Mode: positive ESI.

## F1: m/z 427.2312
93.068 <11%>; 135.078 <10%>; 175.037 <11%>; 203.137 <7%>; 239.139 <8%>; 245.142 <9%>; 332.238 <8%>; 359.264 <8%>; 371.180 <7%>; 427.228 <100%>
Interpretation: Composition C20H36NaO8+; not identified further. This ion alone may not settle the call. Observed at 4.1 min.

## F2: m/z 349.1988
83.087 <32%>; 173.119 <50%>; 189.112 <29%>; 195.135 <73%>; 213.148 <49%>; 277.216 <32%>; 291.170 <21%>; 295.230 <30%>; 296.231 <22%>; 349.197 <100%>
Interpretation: Tentative composition C20H29O5+. This scan alone may not settle the call. Some main peaks are unassigned, so the spectrum may be mixed. Observed at 4.2 min.

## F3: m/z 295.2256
97.100 <12%> "C7H13+"; 107.081 <14%>; 163.108 <11%>; 179.143 <24%> "C12H19O+"; 189.107 <28%>; 259.208 <27%>; 277.217 <100%> "C18H29O2+"; 278.227 <12%>; 279.219 <12%>; 295.227 <89%> "C18H31O3+ (precursor)"
Interpretation: C18H31O3+; most likely C18H30O3 as [M+H]+. No structure assigned. Observed at 4.2 min.

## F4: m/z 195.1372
81.070 <13%> "C6H9+"; 93.070 <14%> "C7H9+"; 135.082 <14%>; 135.115 <22%> "C10H15+"; 149.131 <50%> "C11H17+"; 152.935 <14%>; 153.089 <17%>; 159.116 <12%> "C12H15+"; 177.127 <20%> "C12H17O+"; 195.137 <100%> "C12H19O2+ (precursor)"
Interpretation: Composition C12H19O2+; not identified further. This scan alone may not settle the call. Observed at 4.2 min.

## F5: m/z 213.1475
79.055 <14%> "C6H7+"; 81.070 <13%> "C6H9+"; 94.072 <14%>; 107.086 <20%> "C8H11+"; 133.100 <24%> "C10H13+"; 151.108 <14%>; 153.168 <17%>; 160.117 <15%>; 195.138 <100%> "C12H19O2+"; 196.144 <17%>
Interpretation: C12H21O3+; most likely C12H20O3 as [M+H]+. No structure assigned. Observed at 4.2 min.
Structure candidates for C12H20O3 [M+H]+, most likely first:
9% CC1(C)C2CCC3(OCCO3)C1C(O)C2
5% (7,7,9-trimethyl-1,4-dioxaspiro[4.5]dec-8-en-8-yl)methanol, CC1=C(CO)C(C)(C)CC2(C1)OCCO2
86% other

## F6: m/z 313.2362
109.096 <23%>; 120.090 <16%>; 149.058 <33%> "C9H9O2+"; 193.124 <16%>; 195.131 <24%>; 241.191 <15%>; 259.205 <34%> "C18H27O+"; 277.216 <91%> "C18H29O2+"; 295.226 <100%> "C18H31O3+"; 296.227 <32%>
Interpretation: C18H33O4+; most likely C18H32O4 as [M+H]+. No structure assigned. Observed at 4.2 min.

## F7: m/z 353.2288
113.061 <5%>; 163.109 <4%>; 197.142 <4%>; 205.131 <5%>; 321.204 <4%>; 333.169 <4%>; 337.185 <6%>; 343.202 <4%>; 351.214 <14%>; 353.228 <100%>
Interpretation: Mass differences fit CH4O to 321.204. Small ions: 113.061 C6H9O2+. Observed at 4.2 min.

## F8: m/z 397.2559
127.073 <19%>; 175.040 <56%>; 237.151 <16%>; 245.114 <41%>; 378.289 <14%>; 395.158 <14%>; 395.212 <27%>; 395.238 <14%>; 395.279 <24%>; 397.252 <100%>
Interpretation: Tentative composition C20H38NaO6+. This ion alone may not settle the call. Observed at 4.2 min.

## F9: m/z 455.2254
125.103 <2%>; 203.134 <2%>; 211.097 <8%> "C11H15O4+"; 239.128 <4%> "C13H19O4+"; 245.139 <4%> "C12H21O5+"; 249.160 <2%>; 267.118 <11%> "C12H20NaO5+"; 365.220 <2%>; 438.311 <1%>; 455.225 <100%> "C21H36NaO9+ (precursor)"
Interpretation: Tentative composition C21H36NaO9+. Observed at 4.3 min.

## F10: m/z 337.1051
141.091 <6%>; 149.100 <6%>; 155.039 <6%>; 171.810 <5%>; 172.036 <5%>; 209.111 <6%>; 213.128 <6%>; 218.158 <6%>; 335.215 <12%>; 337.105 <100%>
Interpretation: Tentative composition C18H18NaO5+. This ion alone may not settle the call. Observed at 4.3 min.

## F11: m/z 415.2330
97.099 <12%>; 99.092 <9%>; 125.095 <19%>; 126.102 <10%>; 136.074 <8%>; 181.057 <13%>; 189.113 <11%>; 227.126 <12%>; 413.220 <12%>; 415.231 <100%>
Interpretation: Composition C21H35O8+; not identified further. This ion alone may not settle the call. Observed at 4.3 min.

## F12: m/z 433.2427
125.097 <8%> "C8H13O+"; 171.098 <13%>; 189.112 <15%> "C9H17O4+"; 227.124 <71%>; 245.137 <100%> "C12H21O5+"; 354.101 <8%>; 375.150 <7%>; 397.216 <17%>; 415.231 <68%> "C21H35O8+"; 431.235 <13%>
Interpretation: Tentative composition C21H37O9+. Observed at 4.3 min.

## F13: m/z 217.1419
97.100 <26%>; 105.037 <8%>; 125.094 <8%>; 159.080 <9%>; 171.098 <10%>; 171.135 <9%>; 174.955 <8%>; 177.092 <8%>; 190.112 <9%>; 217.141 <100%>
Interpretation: Composition C11H21O4+; not identified further. This scan alone may not settle the call. Observed at 4.3 min.

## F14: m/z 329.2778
95.048 <15%> "C6H7O+"; 149.106 <10%> "C9H13N2+"; 170.126 <19%>; 195.050 <13%>; 196.096 <13%>; 226.216 <100%> "C14H28NO+"; 275.188 <12%>; 294.152 <16%>; 297.088 <13%>; 329.273 <27%>
Interpretation: C18H37N2O3+; most likely C18H36N2O3 as [M+H]+. No structure assigned. This scan alone may not settle the call. Observed at 4.3 min.

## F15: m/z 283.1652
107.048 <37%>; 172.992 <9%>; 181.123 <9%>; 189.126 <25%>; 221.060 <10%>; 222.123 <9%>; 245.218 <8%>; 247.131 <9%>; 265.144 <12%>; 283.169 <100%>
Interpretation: No confident match or formula. Observed at 4.3 min.

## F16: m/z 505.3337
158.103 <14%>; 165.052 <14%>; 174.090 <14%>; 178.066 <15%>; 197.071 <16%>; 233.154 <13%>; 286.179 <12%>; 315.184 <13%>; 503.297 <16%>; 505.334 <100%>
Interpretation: Composition C24H50NaO9+; not identified further. This ion alone may not settle the call. Observed at 4.4 min.

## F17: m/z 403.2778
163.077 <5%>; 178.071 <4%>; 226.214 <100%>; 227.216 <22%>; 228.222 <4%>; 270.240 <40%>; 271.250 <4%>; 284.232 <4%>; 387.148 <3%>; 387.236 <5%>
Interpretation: Tentative composition C20H39N2O6+. This scan alone may not settle the call. Observed at 4.5 min.

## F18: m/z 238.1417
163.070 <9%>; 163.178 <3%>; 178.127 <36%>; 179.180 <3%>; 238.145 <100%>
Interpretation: Tentative composition C13H20NO3+. This scan alone may not settle the call. Observed at 4.5 min.

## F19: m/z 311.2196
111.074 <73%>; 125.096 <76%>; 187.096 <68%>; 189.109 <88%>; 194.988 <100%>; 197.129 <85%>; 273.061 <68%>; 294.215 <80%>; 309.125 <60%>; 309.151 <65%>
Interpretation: Tentative composition C18H31O4+. This scan alone may not settle the call. Some main peaks are unassigned, so the spectrum may be mixed. Observed at 4.5 min.

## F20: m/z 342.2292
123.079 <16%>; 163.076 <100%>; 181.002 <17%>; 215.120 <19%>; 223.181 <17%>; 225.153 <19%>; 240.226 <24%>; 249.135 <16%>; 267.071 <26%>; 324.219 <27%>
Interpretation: Composition C18H32NO5+; not identified further. This scan alone may not settle the call. Observed at 4.5 min.

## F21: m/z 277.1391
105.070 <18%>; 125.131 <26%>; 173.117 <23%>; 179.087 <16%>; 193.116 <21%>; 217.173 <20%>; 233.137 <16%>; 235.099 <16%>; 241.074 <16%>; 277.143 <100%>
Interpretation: Tentative composition C14H22NaO4+. This scan alone may not settle the call. Observed at 4.5 min.

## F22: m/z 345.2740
163.074 <6%> "C10H11O2+"; 226.214 <100%> "C14H28NO+"; 227.219 <14%>; 228.226 <5%>; 345.274 <72%> "C18H37N2O4+ (precursor)"
Interpretation: Tentatively CCCCCCCCCCCC(=O)NCCN(CCO)CC(=O)O or a related isomer (C18H36N2O4, [M+H]+). This scan alone may not settle the call. Observed at 4.5 min.
Structure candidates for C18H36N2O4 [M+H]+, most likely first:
62% CCCCCCCCCCCC(=O)NCCN(CCO)CC(=O)O
38% other

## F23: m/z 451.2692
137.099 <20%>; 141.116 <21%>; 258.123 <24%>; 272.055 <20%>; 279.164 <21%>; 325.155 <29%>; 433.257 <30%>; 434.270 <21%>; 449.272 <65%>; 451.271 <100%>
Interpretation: Mass differences fit H2O to 433.257. Observed at 4.5 min.

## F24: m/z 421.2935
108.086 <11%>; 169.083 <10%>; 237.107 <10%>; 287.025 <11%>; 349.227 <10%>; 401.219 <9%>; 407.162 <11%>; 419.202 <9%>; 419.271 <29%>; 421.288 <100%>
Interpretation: Tentative composition C20H41N2O7+. This ion alone may not settle the call. Observed at 4.5 min.

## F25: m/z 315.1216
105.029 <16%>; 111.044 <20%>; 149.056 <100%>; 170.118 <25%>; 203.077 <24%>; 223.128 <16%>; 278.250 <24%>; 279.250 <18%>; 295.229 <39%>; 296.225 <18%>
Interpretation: Tentative composition C18H19O5+. This scan alone may not settle the call. Some main peaks are unassigned, so the spectrum may be mixed. Observed at 4.6 min.

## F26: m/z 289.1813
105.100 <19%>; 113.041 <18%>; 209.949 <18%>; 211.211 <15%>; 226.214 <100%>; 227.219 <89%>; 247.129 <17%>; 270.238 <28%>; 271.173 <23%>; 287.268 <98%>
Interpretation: Tentative composition C15H29O3S+. This scan alone may not settle the call. Some main peaks are unassigned, so the spectrum may be mixed. Observed at 4.6 min.

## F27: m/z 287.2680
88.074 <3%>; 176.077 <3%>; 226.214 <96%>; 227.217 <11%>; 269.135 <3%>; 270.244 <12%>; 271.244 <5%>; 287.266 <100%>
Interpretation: Ranked ion formulas (unconfirmed): C16H35N2O2+ 0.71. Top candidate: [M+H]+ of C16H34N2O2. If C16H35N2O2+: fragment formulas: 270.244 C16H32NO2+, 226.214 C14H28NO+. Observed at 4.6 min.

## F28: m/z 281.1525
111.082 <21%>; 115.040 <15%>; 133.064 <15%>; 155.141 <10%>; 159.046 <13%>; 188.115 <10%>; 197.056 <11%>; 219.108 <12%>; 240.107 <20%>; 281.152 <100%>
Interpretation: Composition C19H21O2+; not identified further. This scan alone may not settle the call. Observed at 4.6 min.

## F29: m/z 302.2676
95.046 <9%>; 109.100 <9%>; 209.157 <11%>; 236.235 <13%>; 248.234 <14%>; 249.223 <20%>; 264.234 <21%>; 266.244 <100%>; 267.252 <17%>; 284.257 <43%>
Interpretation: Tentative composition C17H36NO3+. This scan alone may not settle the call. Observed at 4.7 min.

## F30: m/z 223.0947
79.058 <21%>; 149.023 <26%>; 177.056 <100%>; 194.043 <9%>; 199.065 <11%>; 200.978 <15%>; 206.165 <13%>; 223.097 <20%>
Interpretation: Composition C12H15O4+; not identified further. This scan alone may not settle the call. Some main peaks are unassigned, so the spectrum may be mixed. Observed at 4.7 min.

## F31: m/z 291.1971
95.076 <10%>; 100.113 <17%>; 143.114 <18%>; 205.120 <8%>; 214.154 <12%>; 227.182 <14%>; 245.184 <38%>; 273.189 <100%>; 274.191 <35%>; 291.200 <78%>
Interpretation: Mass differences fit CH2O2 + H2O to 227.182. Small ions: 100.113 C6H14N+. Observed at 4.8 min.

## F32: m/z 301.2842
121.099 <3%>; 183.178 <3%>; 240.232 <100%> "C15H30NO+"; 241.231 <13%>; 301.283 <44%> "C17H37N2O2+ (precursor)"
Interpretation: C17H37N2O2+; most likely C17H36N2O2 as [M+H]+. No structure assigned. This scan alone may not settle the call. Observed at 4.8 min.
Structure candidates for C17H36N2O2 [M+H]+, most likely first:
45% lauramidopropyl dimethylamine oxide, CCCCCCCCCCCC(=O)NCCC[N+](C)(C)[O-]
55% other

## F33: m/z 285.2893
240.231 <57%> "C15H30NO+"; 241.235 <9%>; 285.289 <100%> "C17H37N2O+ (precursor)"
Interpretation: C17H37N2O+; most likely C17H36N2O as [M+H]+. No structure assigned. This scan alone may not settle the call. Observed at 4.8 min.
Structure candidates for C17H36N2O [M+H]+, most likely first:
9% N-[3-(Dimethylamino)propyl]dodecanamide, CCCCCCCCCCCC(=O)NCCCN(C)C
4% N-[2-(dimethylamino)ethyl]tridecanamide, CCCCCCCCCCCCC(=O)NCCN(C)C
3% N-[3-(ethylamino)propyl]dodecanamide, CCCCCCCCCCCC(=O)NCCCNCC
84% other

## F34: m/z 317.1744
99.121 <10%>; 105.029 <13%>; 111.114 <15%>; 149.062 <38%> "C6H13O2S+"; 150.066 <20%>; 169.047 <11%>; 227.073 <12%>; 299.165 <100%> "C14H28NaO3S+"; 300.164 <46%>; 317.172 <28%> "C14H30NaO4S+ (precursor)"
Interpretation: Tentative composition C14H30NaO4S+. This ion alone may not settle the call. Observed at 4.8 min.

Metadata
Species: Homo sapiens
MS platform: maXis
Study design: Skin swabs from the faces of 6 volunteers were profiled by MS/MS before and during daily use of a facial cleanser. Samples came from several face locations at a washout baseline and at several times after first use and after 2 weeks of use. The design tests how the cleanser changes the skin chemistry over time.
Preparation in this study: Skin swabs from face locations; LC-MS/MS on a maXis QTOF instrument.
Time: day 1, 4 hours after first use
Treatment: Colgate facial cleanser
Material: facial skin swab
Project: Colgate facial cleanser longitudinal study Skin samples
